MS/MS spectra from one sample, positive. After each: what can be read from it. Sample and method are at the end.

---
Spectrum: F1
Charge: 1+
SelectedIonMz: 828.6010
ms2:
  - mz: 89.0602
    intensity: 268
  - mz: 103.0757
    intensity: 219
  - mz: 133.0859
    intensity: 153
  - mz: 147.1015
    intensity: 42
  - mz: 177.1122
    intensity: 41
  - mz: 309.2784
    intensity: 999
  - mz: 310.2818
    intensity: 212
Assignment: Peaks explained: 309.2784 C20H37O2+, 103.0757 C5H11O2+, 89.0602 C4H9O2+. Tentatively CCCCCCCCC=CCCCCCCCC(=O)OCCOCCOCCOCCOCCOCCOCCOCCOCCOCCOCCOCCO or a related isomer (C42H82O14, [M+NH4]+). Eluted at 485 s.
Candidates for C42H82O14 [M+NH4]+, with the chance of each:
CCCCCCCCC=CCCCCCCCC(=O)OCCOCCOCCOCCOCCOCCOCCOCCOCCOCCOCCOCCO, p=0.67
something else, p=0.33

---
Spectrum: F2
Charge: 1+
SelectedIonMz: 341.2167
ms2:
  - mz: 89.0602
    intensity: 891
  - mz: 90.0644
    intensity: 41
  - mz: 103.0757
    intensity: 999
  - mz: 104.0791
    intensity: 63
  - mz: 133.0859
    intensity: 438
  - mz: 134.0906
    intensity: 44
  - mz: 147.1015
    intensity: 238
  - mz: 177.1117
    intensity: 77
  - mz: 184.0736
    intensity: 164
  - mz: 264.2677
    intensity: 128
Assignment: Peaks explained: 177.1117 C8H17O4+, 147.1015 C7H15O3+, 103.0757 C5H11O2+, 89.0602 C4H9O2+. Tentatively COCCOCCOCCOCCOCCOCCOCCO or a related isomer (C15H32O8, [M+H]+). Eluted at 485 s.
Candidates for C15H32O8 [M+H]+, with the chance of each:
COCCOCCOCCOCCOCCOCCOCCO, p=0.40
something else, p=0.60

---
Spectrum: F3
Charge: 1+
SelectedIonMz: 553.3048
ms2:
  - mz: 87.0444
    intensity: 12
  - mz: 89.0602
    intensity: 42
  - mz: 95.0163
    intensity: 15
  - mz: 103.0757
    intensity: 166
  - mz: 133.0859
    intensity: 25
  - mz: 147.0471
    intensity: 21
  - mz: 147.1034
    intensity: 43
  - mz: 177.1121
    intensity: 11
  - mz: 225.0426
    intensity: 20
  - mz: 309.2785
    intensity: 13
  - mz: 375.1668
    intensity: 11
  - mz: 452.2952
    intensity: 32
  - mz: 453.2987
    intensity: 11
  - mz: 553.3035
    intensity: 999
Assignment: Low-mass fragments fit 89.0602 C4H9O2+, 87.0444 C4H7O2+. Formula: undetermined. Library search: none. Eluted at 486 s.

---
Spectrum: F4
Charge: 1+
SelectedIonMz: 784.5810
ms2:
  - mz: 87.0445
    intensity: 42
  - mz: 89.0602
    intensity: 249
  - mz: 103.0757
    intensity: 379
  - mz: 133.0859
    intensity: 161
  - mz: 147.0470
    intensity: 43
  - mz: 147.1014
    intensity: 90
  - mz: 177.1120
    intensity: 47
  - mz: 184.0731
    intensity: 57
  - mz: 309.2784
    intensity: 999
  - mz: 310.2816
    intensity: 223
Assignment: Peaks explained: 309.2784 C20H37O2+, 177.1120 C8H17O4+, 147.1014 C7H15O3+, 103.0757 C5H11O2+, 89.0602 C4H9O2+, 87.0445 C4H7O2+. Likely formula C40H78O13 ([M+NH4]+, ion C40H82NO13+). Eluted at 487 s.
Candidates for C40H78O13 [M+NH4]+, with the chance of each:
CCCCCCCCC=CCCCCCCCC(=O)OCCOCCOCCOCCOCCOCCOCCOCCOCCOCCOCCO (in silico), p=0.11
something else, p=0.89

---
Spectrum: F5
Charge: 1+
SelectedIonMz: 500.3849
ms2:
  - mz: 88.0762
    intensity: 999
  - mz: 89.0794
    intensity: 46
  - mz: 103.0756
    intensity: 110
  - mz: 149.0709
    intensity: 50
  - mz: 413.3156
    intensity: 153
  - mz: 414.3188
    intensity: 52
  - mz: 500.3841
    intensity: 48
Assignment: Ion formula probably C24H54NO9+. The call may need more than this one scan. Eluted at 488 s.

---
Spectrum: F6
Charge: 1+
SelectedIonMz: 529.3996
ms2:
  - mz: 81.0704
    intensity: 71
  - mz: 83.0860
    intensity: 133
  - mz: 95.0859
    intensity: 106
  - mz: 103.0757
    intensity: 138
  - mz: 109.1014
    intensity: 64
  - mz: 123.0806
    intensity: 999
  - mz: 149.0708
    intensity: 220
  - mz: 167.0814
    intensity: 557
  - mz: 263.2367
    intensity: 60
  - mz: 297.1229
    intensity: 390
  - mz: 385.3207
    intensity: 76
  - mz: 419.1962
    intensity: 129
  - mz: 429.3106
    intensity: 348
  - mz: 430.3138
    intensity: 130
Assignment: Main product ions: 429.3106 C26H41N2O3+, 167.0814 C8H11N2O2+, 123.0806 C8H11O+. Ion formula probably C32H53N2O4+. Eluted at 489 s.

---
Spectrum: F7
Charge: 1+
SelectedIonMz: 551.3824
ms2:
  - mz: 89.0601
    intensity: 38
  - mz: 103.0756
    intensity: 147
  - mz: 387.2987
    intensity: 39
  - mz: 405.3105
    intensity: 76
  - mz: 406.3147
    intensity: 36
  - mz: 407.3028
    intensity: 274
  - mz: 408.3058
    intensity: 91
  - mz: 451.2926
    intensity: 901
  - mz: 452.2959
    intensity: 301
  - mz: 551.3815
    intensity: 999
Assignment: Ion formula probably C32H52N2NaO4+. Another ion of the same compound would help confirm this. Eluted at 490 s.

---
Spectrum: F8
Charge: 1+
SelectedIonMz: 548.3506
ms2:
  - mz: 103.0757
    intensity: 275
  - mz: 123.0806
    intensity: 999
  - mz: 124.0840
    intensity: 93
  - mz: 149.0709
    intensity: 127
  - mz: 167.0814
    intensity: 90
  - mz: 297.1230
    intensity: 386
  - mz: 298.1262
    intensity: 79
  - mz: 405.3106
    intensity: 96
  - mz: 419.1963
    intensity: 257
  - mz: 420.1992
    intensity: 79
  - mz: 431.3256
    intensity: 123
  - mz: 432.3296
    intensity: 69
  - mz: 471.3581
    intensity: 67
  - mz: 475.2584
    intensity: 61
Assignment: Fragment formulas: 297.1230 C17H17N2O3+, 123.0806 C8H11O+, 103.0757 C5H11O2+. Ion formula probably C33H46N3O4+. Eluted at 490 s.

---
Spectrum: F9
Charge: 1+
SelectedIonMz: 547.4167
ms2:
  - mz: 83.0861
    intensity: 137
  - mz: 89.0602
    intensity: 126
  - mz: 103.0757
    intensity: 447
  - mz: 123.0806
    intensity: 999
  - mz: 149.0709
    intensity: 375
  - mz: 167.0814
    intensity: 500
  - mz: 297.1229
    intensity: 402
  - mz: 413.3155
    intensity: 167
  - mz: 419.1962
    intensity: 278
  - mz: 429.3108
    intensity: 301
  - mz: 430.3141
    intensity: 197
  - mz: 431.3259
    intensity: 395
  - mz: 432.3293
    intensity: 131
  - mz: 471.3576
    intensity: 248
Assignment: Ion formula probably C32H55N2O5+. A better scan would help confirm this. Eluted at 492 s.

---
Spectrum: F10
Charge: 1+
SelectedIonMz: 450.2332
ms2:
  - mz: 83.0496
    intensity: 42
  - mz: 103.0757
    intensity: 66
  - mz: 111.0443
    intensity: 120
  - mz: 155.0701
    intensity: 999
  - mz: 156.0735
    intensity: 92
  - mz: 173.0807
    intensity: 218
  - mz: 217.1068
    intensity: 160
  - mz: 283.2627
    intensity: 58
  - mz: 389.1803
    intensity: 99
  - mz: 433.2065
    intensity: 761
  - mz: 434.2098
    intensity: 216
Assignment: Mass differences fit NH3 to 433.2065. Peaks explained: 433.2065 C20H33O10+, 217.1068 C10H17O5+. Likely 1,4,7,14,17,20-hexaoxacyclohexacosane-8,13,21,26-tetrone, O=C1CCCCC(=O)OCCOCCOC(=O)CCCCC(=O)OCCOCCO1 (C20H32O10, [M+NH4]+). Class: Carboxylic acids and derivatives. Eluted at 493 s.
Candidates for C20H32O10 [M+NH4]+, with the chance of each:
1,4,7,14,17,20-hexaoxacyclohexacosane-8,13,21,26-tetrone, O=C1CCCCC(=O)OCCOCCOC(=O)CCCCC(=O)OCCOCCO1, p=0.74
something else, p=0.26

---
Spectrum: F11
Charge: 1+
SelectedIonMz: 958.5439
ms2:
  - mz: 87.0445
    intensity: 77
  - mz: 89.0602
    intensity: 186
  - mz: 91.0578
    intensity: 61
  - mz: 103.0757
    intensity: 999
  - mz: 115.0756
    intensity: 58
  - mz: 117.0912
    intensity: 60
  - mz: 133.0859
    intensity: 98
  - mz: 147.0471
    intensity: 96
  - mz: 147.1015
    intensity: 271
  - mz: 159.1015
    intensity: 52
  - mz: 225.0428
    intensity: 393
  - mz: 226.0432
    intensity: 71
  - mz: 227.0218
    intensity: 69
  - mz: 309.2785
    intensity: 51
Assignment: Low-mass fragments fit 89.0602 C4H9O2+, 87.0445 C4H7O2+. Formula: undetermined. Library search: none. Eluted at 495 s.

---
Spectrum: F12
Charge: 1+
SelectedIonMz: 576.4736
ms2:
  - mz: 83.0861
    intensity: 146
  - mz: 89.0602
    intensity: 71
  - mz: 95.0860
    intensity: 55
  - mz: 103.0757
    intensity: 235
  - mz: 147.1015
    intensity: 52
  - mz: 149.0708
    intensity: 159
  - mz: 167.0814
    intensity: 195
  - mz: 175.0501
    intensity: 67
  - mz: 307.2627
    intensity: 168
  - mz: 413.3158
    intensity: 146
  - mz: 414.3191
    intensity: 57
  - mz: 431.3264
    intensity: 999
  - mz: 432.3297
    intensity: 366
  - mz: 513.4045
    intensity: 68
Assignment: Low-mass fragments fit 89.0602 C4H9O2+, 83.0861 C6H11+. Formula: undetermined. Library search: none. Eluted at 499 s.

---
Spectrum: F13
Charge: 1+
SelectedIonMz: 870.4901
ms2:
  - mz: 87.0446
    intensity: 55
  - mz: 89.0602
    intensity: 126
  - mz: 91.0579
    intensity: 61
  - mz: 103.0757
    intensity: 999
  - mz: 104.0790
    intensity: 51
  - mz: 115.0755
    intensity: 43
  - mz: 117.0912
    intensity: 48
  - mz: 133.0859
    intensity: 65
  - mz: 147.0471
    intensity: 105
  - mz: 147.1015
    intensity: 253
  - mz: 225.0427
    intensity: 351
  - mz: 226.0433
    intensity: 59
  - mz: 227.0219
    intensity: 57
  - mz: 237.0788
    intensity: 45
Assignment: Low-mass fragments fit 89.0602 C4H9O2+, 87.0446 C4H7O2+. Formula: undetermined. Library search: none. Eluted at 499 s.

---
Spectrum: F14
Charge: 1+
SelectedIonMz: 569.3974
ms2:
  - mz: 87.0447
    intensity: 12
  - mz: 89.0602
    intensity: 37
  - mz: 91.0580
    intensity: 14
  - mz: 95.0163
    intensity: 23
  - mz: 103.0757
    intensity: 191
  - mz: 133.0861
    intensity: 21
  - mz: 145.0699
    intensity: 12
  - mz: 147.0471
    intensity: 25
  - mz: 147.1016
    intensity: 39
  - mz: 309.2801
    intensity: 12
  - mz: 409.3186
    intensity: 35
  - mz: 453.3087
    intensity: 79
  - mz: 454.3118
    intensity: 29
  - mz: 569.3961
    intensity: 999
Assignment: Ion formula probably C32H54N2NaO5+. Another ion of the same compound would help confirm this. Eluted at 500 s.

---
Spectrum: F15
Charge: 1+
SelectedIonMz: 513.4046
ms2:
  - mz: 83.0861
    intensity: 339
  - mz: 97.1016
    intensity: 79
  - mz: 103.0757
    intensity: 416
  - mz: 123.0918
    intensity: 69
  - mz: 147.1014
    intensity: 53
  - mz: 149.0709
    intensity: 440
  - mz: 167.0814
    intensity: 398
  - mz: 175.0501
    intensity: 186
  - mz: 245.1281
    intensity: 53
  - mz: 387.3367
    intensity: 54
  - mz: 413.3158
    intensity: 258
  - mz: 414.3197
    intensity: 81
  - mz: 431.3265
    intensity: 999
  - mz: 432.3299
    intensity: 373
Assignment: Main product ions: 431.3265 C26H43N2O3+, 167.0814 C8H11N2O2+, 149.0709 C8H9N2O+, 103.0757 C5H11O2+. Ion formula probably C32H53N2O3+. Eluted at 500 s.

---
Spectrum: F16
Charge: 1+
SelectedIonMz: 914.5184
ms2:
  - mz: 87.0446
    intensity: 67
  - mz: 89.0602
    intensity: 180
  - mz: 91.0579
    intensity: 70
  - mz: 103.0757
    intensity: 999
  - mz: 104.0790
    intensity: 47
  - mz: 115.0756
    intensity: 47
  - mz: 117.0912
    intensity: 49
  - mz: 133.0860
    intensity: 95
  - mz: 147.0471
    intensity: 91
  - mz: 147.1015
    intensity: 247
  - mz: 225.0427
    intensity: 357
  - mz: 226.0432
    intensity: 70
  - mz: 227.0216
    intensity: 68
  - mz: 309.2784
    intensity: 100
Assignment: Low-mass fragments fit 89.0602 C4H9O2+, 87.0446 C4H7O2+. Formula: undetermined. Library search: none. Eluted at 501 s.

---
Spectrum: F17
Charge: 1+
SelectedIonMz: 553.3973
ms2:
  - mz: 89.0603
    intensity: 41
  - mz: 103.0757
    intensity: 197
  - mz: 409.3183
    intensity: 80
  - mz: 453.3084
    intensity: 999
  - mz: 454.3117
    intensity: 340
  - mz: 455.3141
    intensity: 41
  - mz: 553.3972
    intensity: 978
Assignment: Likely formula C32H54N2O4 ([M+Na]+, ion C32H54N2NaO4+). Another ion of the same compound would help confirm this. Eluted at 504 s.

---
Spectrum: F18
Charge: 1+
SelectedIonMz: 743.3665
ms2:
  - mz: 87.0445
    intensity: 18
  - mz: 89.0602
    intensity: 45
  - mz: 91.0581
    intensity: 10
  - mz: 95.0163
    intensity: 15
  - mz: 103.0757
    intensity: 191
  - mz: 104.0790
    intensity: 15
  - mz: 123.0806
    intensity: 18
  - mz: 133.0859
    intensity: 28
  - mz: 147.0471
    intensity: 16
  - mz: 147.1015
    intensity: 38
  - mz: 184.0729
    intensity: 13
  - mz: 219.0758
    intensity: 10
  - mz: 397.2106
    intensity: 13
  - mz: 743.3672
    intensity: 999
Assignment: Low-mass fragments fit 89.0602 C4H9O2+, 87.0445 C4H7O2+. Formula: undetermined. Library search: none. Eluted at 510 s.

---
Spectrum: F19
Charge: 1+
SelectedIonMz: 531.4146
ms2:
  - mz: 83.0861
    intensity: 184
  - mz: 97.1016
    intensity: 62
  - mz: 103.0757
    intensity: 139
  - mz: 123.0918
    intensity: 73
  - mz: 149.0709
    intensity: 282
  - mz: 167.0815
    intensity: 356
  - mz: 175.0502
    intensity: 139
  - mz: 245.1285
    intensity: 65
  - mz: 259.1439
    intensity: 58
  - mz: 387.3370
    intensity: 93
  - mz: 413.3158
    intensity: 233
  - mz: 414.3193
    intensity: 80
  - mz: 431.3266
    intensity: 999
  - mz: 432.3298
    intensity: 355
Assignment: Assigned ions: 431.3266 C26H43N2O3+, 413.3158 C26H41N2O2+, 167.0815 C8H11N2O2+, 149.0709 C8H9N2O+, 103.0757 C5H11O2+, 83.0861 C6H11+. Likely formula C32H54N2O4 ([M+H]+, ion C32H55N2O4+). Eluted at 511 s.

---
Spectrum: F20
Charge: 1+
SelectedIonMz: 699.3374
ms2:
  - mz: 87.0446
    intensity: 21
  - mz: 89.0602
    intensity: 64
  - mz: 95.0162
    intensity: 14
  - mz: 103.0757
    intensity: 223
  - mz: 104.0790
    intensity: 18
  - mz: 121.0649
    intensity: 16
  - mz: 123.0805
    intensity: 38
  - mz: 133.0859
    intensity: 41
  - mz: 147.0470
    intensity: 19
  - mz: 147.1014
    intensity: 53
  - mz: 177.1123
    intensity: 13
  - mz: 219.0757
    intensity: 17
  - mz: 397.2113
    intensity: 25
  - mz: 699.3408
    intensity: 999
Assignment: Low-mass fragments fit 89.0602 C4H9O2+, 87.0446 C4H7O2+. Formula: undetermined. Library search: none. Eluted at 515 s.

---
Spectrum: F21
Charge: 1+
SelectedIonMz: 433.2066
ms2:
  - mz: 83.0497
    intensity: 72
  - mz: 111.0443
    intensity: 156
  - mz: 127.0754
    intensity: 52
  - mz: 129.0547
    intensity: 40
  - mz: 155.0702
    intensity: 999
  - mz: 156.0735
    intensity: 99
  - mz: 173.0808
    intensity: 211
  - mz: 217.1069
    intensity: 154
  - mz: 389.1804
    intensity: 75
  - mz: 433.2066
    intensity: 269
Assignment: Peaks explained: 389.1804 C18H29O9+, 217.1069 C10H17O5+, 111.0443 C6H7O2+. [M+H]+ of C20H32O10; best candidate, uncertain: 1,4,7,14,17,20-hexaoxacyclohexacosane-8,13,21,26-tetrone, O=C1CCCCC(=O)OCCOCCOC(=O)CCCCC(=O)OCCOCCO1. Eluted at 523 s.
Candidates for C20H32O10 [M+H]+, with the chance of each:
1,4,7,14,17,20-hexaoxacyclohexacosane-8,13,21,26-tetrone, O=C1CCCCC(=O)OCCOCCOC(=O)CCCCC(=O)OCCOCCO1, p=0.67
something else, p=0.33

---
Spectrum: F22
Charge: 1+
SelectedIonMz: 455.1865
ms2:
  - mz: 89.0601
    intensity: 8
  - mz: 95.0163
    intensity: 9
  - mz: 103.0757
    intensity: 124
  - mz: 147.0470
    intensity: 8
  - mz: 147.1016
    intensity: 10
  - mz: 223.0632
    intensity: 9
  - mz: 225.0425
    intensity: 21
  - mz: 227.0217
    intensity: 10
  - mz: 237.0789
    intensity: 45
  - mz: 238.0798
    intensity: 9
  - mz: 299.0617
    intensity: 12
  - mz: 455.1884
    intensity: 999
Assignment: [M+Na]+ of C20H32O10; best candidate, uncertain: 1,4,7,14,17,20-hexaoxacyclohexacosane-8,13,21,26-tetrone, O=C1CCCCC(=O)OCCOCCOC(=O)CCCCC(=O)OCCOCCO1. Class: Carboxylic acids and derivatives. Another ion of the same compound would help confirm this. Eluted at 524 s.

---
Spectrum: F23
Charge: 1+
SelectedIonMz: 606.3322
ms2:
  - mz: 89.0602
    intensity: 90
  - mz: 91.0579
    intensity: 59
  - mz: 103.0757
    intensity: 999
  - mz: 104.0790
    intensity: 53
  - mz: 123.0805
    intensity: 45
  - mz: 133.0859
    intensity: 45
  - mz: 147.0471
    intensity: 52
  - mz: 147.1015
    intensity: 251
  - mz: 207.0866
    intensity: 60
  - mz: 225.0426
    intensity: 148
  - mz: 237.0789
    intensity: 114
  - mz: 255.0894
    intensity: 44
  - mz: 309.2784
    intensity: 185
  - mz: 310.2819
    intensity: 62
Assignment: Low-mass fragments fit 89.0602 C4H9O2+. Candidate ion formulas, none certain: C29H52NO10S+, score 0.17. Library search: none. Eluted at 526 s.

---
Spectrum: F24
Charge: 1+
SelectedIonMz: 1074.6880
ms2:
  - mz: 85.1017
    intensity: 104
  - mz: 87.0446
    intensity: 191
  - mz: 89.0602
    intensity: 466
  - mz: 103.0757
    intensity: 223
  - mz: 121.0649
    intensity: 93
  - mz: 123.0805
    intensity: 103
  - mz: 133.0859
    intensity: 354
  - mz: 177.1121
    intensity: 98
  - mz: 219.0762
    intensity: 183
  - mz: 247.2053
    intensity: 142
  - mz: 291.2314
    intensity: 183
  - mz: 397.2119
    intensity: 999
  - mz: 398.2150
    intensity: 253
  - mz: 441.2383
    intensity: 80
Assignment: Low-mass fragments fit 89.0602 C4H9O2+, 87.0446 C4H7O2+, 85.1017 C6H13+. Formula: undetermined. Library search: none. Eluted at 527 s.

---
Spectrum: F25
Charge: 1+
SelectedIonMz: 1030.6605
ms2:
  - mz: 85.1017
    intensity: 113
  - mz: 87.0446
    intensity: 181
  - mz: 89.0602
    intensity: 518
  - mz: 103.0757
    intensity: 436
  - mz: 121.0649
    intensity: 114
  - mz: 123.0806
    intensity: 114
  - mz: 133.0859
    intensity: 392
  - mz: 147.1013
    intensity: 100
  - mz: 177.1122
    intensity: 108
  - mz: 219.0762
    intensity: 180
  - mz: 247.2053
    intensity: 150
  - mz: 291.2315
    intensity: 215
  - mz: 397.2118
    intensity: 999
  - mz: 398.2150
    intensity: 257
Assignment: Low-mass fragments fit 89.0602 C4H9O2+, 87.0446 C4H7O2+, 85.1017 C6H13+. Formula: undetermined. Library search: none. Eluted at 530 s.

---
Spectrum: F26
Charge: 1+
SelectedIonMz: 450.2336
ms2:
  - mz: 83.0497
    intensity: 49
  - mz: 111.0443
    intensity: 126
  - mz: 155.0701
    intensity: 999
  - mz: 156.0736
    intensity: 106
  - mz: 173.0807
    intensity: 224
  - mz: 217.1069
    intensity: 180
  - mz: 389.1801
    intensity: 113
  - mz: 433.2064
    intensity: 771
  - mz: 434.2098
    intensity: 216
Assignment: Mass differences fit NH3 to 433.2064. Fragment formulas: 433.2064 C20H33O10+, 217.1069 C10H17O5+. Likely 1,4,7,14,17,20-hexaoxacyclohexacosane-8,13,21,26-tetrone, O=C1CCCCC(=O)OCCOCCOC(=O)CCCCC(=O)OCCOCCO1 (C20H32O10, [M+NH4]+). Eluted at 533 s.
Candidates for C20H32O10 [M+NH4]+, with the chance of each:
1,4,7,14,17,20-hexaoxacyclohexacosane-8,13,21,26-tetrone, O=C1CCCCC(=O)OCCOCCOC(=O)CCCCC(=O)OCCOCCO1, p=0.74
something else, p=0.26

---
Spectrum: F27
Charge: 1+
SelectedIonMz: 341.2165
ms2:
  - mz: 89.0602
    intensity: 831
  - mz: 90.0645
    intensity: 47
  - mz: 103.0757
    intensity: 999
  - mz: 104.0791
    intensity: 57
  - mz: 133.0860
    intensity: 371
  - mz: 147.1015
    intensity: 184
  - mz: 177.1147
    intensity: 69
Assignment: Main product ions: 177.1147 C8H17O4+, 147.1015 C7H15O3+, 103.0757 C5H11O2+, 89.0602 C4H9O2+. Tentatively COCCOCCOCCOCCOCCOCCOCCO or a related isomer (C15H32O8, [M+H]+). Eluted at 534 s.
Candidates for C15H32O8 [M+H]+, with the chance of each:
COCCOCCOCCOCCOCCOCCOCCO, p=0.41
something else, p=0.59

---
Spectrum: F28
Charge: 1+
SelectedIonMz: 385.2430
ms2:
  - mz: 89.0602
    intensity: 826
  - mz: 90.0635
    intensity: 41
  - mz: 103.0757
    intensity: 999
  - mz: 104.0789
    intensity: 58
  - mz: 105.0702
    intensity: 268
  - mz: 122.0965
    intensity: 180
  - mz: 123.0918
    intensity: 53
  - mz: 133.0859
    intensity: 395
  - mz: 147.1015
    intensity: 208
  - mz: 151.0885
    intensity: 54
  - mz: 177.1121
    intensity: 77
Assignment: Assigned ions: 147.1015 C7H15O3+, 105.0702 C8H9+, 103.0757 C5H11O2+, 89.0602 C4H9O2+. Tentatively COCCOCCOCCOCCOCCOCCOCCOCCO or a related isomer (C17H36O9, [M+H]+). Class: Organooxygen compounds. Eluted at 534 s.
Candidates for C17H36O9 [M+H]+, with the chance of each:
COCCOCCOCCOCCOCCOCCOCCOCCO, p=0.38
something else, p=0.62

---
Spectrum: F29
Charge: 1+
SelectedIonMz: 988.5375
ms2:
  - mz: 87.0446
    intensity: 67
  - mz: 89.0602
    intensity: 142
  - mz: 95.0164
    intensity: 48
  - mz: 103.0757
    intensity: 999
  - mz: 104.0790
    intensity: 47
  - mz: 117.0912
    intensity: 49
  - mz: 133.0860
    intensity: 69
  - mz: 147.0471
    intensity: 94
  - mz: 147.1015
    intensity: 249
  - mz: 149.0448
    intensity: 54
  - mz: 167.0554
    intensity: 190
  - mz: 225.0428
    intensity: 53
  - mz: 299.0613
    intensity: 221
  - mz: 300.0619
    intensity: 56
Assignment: Low-mass fragments fit 89.0602 C4H9O2+, 87.0446 C4H7O2+. Formula: undetermined. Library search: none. Eluted at 542 s.

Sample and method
Source: Homo sapiens
Mass spectrometer: Q Exactive
Preparation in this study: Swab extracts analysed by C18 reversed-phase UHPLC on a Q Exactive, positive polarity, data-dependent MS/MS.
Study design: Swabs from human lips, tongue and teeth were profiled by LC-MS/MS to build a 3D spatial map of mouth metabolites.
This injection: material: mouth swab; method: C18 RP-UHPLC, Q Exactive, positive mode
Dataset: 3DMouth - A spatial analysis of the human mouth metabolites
Keywords: Human, Swab, Mouth, Teeth
